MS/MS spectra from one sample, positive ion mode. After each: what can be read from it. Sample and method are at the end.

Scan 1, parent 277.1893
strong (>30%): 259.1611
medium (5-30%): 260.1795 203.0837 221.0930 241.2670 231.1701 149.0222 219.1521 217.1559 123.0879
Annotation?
Tentative composition C16H25N2O2+. A better scan would help confirm this. Some main peaks are unassigned, so the spectrum may be mixed. Retention 371 s.

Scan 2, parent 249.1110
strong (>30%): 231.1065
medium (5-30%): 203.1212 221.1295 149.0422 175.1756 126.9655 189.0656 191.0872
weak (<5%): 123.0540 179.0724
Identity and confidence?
The ion is C14H17O4+. A better scan would help confirm this. Some main peaks are unassigned, so the spectrum may be mixed. Retention 399 s.

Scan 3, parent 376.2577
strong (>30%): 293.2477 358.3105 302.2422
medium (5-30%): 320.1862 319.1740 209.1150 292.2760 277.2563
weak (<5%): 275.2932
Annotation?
The ion is C21H34N3O3+. A better scan would help confirm this. Retention 411 s.

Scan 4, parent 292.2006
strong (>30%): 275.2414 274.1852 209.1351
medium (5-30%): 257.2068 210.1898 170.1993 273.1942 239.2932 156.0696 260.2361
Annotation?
Tentative composition C16H26N3O2+. A better scan would help confirm this. Some main peaks are unassigned, so the spectrum may be mixed. Retention 426 s.

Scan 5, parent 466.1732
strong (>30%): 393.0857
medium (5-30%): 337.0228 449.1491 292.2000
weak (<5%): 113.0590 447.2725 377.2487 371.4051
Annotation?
Formula candidates: C28H24N3O4+ 0.76. The first would be C28H23N3O4 as [M+H]+. Under C28H24N3O4+: assigned ions: 449.1491 C28H21N2O4+, 393.0857 C24H13N2O4+. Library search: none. Retention 387 s.

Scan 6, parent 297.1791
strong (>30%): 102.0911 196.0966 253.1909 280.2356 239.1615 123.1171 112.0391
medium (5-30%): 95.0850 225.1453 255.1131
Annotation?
Tentative composition C15H25N2O4+. A better scan would help confirm this. (p = 0.89). Retention 382 s.
Assigned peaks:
95.0850: C7H11+
102.0911: C5H12NO+
112.0391: C5H6NO2+
123.1171: C9H15+
196.0966: C10H14NO3+
253.1909: C14H25N2O2+ (loss of CO2)

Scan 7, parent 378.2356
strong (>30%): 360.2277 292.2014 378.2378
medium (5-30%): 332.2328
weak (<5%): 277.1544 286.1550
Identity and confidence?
Ion C20H32N3O4+, likely [M+H]+ of C20H31N3O4; structure open. (p = 0.73). Retention 384 s.
Possible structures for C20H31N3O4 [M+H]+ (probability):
CC(C)(C)C(=O)Nc1cc(NC(=O)C(C)(C)C)cc(NC(=O)C(C)(C)O)c1 (in silico) (15%)
none of these (85%)
Assigned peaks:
277.1544: C15H21N2O3+
292.2014: C16H26N3O2+ (loss of C4H6O2)
332.2328: C19H30N3O2+ (loss of CH2O2)
360.2277: C20H30N3O3+ (loss of H2O)
378.2378: C20H32N3O4+ (precursor)

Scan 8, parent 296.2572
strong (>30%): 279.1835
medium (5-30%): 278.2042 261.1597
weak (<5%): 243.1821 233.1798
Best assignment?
The ion is C18H34NO2+. A better scan would help confirm this. Some main peaks are unassigned, so the spectrum may be mixed. Retention 394 s.

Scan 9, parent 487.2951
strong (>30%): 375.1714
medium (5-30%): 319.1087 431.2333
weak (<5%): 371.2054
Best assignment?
[M+H]+ of C29H43O4P; best candidate, uncertain: CC(C)(C)c1cc2c(c(C(C)(C)C)c1)OP(=O)(O)Oc1c(cc(C(C)(C)C)cc1C(C)(C)C)C2. (p = 0.52). Retention 395 s.
Possible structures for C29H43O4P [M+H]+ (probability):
CC(C)(C)c1cc2c(c(C(C)(C)C)c1)OP(=O)(O)Oc1c(cc(C(C)(C)C)cc1C(C)(C)C)C2 (52%)
none of these (48%)
Assigned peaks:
319.1087: C17H20O4P+
375.1714: C21H28O4P+
431.2333: C25H36O4P+ (loss of C4H8)

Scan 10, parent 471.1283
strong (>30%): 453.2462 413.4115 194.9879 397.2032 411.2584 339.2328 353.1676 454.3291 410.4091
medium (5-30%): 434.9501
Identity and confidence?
Tentative composition C19H30NaO8P2+. This ion alone may not settle the call. Some main peaks are unassigned, so the spectrum may be mixed. Retention 397 s.

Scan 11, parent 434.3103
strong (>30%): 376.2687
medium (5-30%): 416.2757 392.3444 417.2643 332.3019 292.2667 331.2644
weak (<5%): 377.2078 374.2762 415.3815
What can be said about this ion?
Ion C23H40N5O3+, likely [M+H]+ of C23H39N5O3; structure open. A better scan would help confirm this. (p = 0.71). Retention 414 s.
Assigned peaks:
376.2687: C20H34N5O2+ (loss of C3H6O)
416.2757: C23H36N4O3+•

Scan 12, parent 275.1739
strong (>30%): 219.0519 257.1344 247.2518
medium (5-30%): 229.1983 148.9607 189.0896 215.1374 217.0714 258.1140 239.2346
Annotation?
Tentative composition C16H23N2O2+. A better scan would help confirm this. Some main peaks are unassigned, so the spectrum may be mixed. Retention 428 s.

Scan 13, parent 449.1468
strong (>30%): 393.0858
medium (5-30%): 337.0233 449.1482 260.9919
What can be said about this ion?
Tentative composition C19H31O8P2+. A better scan would help confirm this. (p = 0.71). Retention 386 s.
Possible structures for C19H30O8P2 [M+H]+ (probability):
CC(C)(C)c1ccc(OP2(=O)OCC3(COP(=O)(O)OC3)CO2)c(C(C)(C)C)c1 (32%)
none of these (68%)
Assigned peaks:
260.9919: C5H11O8P2+
337.0233: C11H15O8P2+
393.0858: C15H23O8P2+ (loss of C4H8)
449.1482: C19H31O8P2+ (precursor)

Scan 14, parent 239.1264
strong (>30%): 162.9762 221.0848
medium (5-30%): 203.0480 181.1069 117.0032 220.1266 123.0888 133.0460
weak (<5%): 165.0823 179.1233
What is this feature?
The ion is C13H19O4+. A better scan would help confirm this. Some main peaks are unassigned, so the spectrum may be mixed. Retention 370 s.

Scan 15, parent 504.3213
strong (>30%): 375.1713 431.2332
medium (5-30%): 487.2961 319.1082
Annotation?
Tentative composition C29H47NO4P+. (p = 0.59). Retention 403 s.
Possible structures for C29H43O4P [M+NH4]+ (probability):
CC(C)(C)c1cc2c(c(C(C)(C)C)c1)OP(=O)(O)Oc1c(cc(C(C)(C)C)cc1C(C)(C)C)C2 (47%)
none of these (53%)
Assigned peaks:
319.1082: C17H20O4P+
375.1713: C21H28O4P+
431.2332: C25H36O4P+ (loss of C4H11N)
487.2961: C29H44O4P+ (loss of NH3)

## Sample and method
Sample origin: Homo sapiens
Mass spectrometer: LTQ Orbitrap Velos
Preparation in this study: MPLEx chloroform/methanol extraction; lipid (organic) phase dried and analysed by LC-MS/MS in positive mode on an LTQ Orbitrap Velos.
Time: 12 hours
Treatment: icMERS-CoV infection
Material: Calu-3 2B4 cells
Method: lipidomics, positive mode
Dataset: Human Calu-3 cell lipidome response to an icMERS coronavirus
